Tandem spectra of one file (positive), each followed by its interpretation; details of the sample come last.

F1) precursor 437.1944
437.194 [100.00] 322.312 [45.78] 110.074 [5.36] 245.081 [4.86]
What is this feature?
Tentative composition C24H30NaO6+. A better scan would help confirm this. tR 6.4 min.

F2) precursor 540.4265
340.322 [100.00](C21H42NO2+) 283.265 [40.58](C18H35O2+) 341.326 [22.57] 123.118 [20.54](C9H15+) 540.426 [18.38](C31H58NO6+ precursor) 503.206 [13.21] 102.091 [10.24](C5H12NO+) 284.269 [6.63]
463.217 [4.65] 84.080 [4.27] 366.335 [4.07](C23H44NO2+ loss of C8H14O4) 198.975 [3.59] 220.957 [2.83] 81.071 [2.75]
Identity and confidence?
Ion C31H58NO6+, likely [M+H]+ of C31H57NO6; structure open. Likely class: Fatty Acyls. tR 7.2 min.
Ranked candidates for C31H57NO6 [M+H]+: CCCCCCCCCCCCCCCC(=O)OCCN1C(C)(C)CC(OC(=O)CCC(=O)O)CC1(C)C (in silico), p=0.23; something else, p=0.77

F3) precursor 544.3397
184.074 [100.00](C5H15NO4P+) 483.248 [43.99] 104.107 [34.67](C5H14NO+) 544.340 [14.03](C28H51NO7P+ precursor) 484.250 [10.04] 146.983 [9.72] 86.097 [7.73](C5H12N+) 542.323 [6.83]
125.001 [5.42](C2H6O4P+) 185.076 [4.45] 526.336 [4.25] 337.271 [3.70] 258.112 [2.75]
Annotation?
Likely the lipid LPC 20:4 (C28H50NO7P, [M+H]+). tR 6.4 min.

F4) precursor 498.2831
313.275 [100.00](C19H37O3+ loss of C3H8NO6P) 314.279 [28.10] 326.270 [13.60](C19H36NO3+ loss of C3H9O6P) 155.010 [13.53](C3H8O5P+) 184.076 [12.78](C12H10NO+) 393.239 [11.40](C19H38O6P+ loss of C3H7NO3) 239.238 [8.38](C16H31O+) 257.256 [7.07]
123.120 [6.18] 97.102 [5.70](C7H13+) 165.164 [5.43](C12H21+)
Best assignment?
Likely the lipid LPS 16:0 (C22H44NO9P, [M+H]+). tR 6.4 min.

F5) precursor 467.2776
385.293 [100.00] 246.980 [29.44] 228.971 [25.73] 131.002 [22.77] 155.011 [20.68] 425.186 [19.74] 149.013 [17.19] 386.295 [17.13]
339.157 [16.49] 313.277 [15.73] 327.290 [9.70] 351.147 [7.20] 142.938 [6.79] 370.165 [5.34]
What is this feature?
The ion is C22H44O8P+. A better scan would help confirm this. tR 6.7 min.

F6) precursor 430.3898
311.296 [100.00](C20H39O2+ loss of C5H13NO2) 85.029 [38.87](C4H5O2+) 428.375 [36.50] 312.298 [28.91] 430.389 [15.22](C25H52NO4+ precursor) 369.301 [6.60] 144.102 [4.21](C7H14NO2+) 313.304 [3.70]
267.269 [2.68] 370.303 [2.27] 83.085 [2.04]
Identity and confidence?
Tentative composition C25H52NO4+. tR 7.3 min.
Ranked candidates for C25H52NO4 [M]+: bis(2-hydroxyethyl)-methyl-(2-octadecanoyloxyethyl)azanium, CCCCCCCCCCCCCCCCCC(=O)OCC[N+](C)(CCO)CCO, p=0.21; something else, p=0.79

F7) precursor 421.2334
421.234 [100.00](C18H39NaO7P+ precursor) 419.182 [98.88] 321.145 [70.02](C12H27NaO6P+ loss of C6H12O) 146.982 [50.00](C2H5NaO4P+) 221.056 [26.71](C6H15NaO5P+) 322.147 [14.98] 203.044 [12.06](C6H13NaO4P+) 141.091 [6.34](C8H13O2+)
285.112 [5.14](C10H22O7P+ loss of C8H17Na) 323.152 [3.74] 149.011 [2.90] 222.059 [2.70] 247.078 [2.67] 199.003 [2.60]
What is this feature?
Ion C18H39NaO7P+, likely [M+Na]+ of C18H39O7P; structure open. tR 6.8 min.
Ranked candidates for C18H39O7P [M+Na]+: Tri(butoxyethyl)phosphate, CCCCOCCOP(=O)(OCCOCCCC)OCCOCCCC, p=0.16; something else, p=0.84

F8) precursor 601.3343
341.306 [100.00](C21H41O3+) 342.311 [21.59] 155.010 [11.69](C3H8O5P+) 317.066 [4.50] 173.022 [4.42](C3H10O6P+) 267.275 [3.78] 262.924 [3.31] 598.393 [3.23]
Identity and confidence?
Likely the lipid LPI 18:0 (C27H53O12P, [M+H]+). tR 7.0 min.

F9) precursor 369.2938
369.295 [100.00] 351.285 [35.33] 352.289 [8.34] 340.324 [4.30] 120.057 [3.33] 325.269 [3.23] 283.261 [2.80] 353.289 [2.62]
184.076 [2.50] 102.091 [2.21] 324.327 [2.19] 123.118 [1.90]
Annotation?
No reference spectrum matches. Candidate ion formulas, none certain: C21H41N2OS+, score 0.27. Precursor loses H2O to 351.285. Small ions: 123.118 C9H15+. tR 7.4 min.

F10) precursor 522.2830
337.273 [100.00](C21H37O3+ loss of C3H8NO6P) 338.278 [29.32] 385.275 [24.28] 155.010 [17.44](C3H8O5P+) 350.272 [16.56](C21H36NO3+ loss of C3H9O6P) 173.021 [16.20](C3H10O6P+) 120.967 [11.90] 481.236 [11.08]
263.237 [10.95](C18H31O+) 88.040 [9.61](C3H6NO2+) 109.101 [8.68](C8H13+) 164.008 [7.42] 161.132 [6.94](C12H17+) 97.101 [6.44](C7H13+)
What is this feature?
Tentatively the lipid LPS 18:2 (C24H44NO9P, [M+H]+). tR 6.3 min.

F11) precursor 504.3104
339.291 [100.00](C21H39O3+ loss of C4H8NO4P) 459.249 [50.10](C23H40O7P+ loss of C2H7N) 164.009 [39.82] 120.966 [25.54] 340.294 [19.27] 460.253 [12.56] 363.287 [9.81] 195.003 [9.69]
361.271 [7.60] 502.294 [6.72] 341.299 [6.56] 95.088 [5.51] 111.117 [5.41](C8H15+) 135.119 [4.79]
Annotation?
The ion is C25H47NO7P+. A better scan would help confirm this. tR 6.5 min.

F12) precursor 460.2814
417.237 [100.00](C19H39NaO6P+ loss of C2H5N) 176.994 [28.69](C3H7NaO5P+) 418.244 [28.10] 195.003 [7.67](C3H9NaO6P+) 120.967 [6.12] 145.999 [5.50](C2H6NNaO3P+) 337.277 [4.98] 457.227 [4.46]
Annotation?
Tentatively the lipid LPE O-16:1 (C21H44NO6P, [M+Na]+). tR 6.7 min.

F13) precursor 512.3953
312.291 [100.00](C19H38NO2+) 255.234 [35.84](C16H31O2+) 512.394 [26.66](C29H54NO6+ precursor) 313.293 [19.60] 102.092 [13.50](C5H12NO+) 123.117 [11.15](C9H15+) 256.237 [9.44] 443.205 [8.26]
184.070 [3.36] 338.300 [3.36] 241.143 [3.09] 81.068 [2.84] 84.084 [2.79] 272.265 [2.62]
What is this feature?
Ion C29H54NO6+, likely [M+H]+ of C29H53NO6; structure open. tR 6.7 min.
Ranked candidates for C29H53NO6 [M+H]+: CCCCCCCCCCCCCC(=O)OCCN1C(C)(C)CC(OC(=O)CCC(=O)O)CC1(C)C (in silico), p=0.17; something else, p=0.83

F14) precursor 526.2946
481.234 [100.00](C25H38O7P+ loss of C2H7N) 482.238 [32.40] 385.271 [23.71] 524.274 [14.51] 463.225 [13.33](C25H36O6P+ loss of C2H9NO) 195.003 [13.17] 361.274 [9.52](C23H37O3+ loss of C4H8NO4P) 383.257 [7.28]
401.270 [7.18] 483.236 [6.76] 354.273 [6.09] 386.275 [5.32] 145.100 [5.22] 464.228 [5.03]
What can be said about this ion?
The ion is C27H45NO7P+. A better scan would help confirm this. tR 6.3 min.

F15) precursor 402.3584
283.264 [100.00](C18H35O2+ loss of C5H13NO2) 284.266 [24.74] 323.254 [5.96] 400.346 [4.96] 402.356 [3.30](C23H48NO4+ precursor) 85.027 [2.94] 181.982 [2.91] 340.164 [2.80]
Annotation?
Tentative composition C23H48NO4+. tR 6.7 min.
Ranked candidates: 2-hexadecanoyloxyethyl-bis(2-hydroxyethyl)-methylazanium, CCCCCCCCCCCCCCCC(=O)OCC[N+](C)(CCO)CCO as [M]+, p=0.49; 2-[2-[2-(methylamino)ethoxy]ethoxy]ethyl hexadecanoate, CCCCCCCCCCCCCCCC(=O)OCCOCCOCCNC as [M+H]+, p=0.06; something else, p=0.45

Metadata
Species: Homo sapiens
Mass spectrometer: maXis
Method: Vials
Time: time point 3
Extract: methanol
Material: saliva
Data set: SEED - Saliva Metabolomics
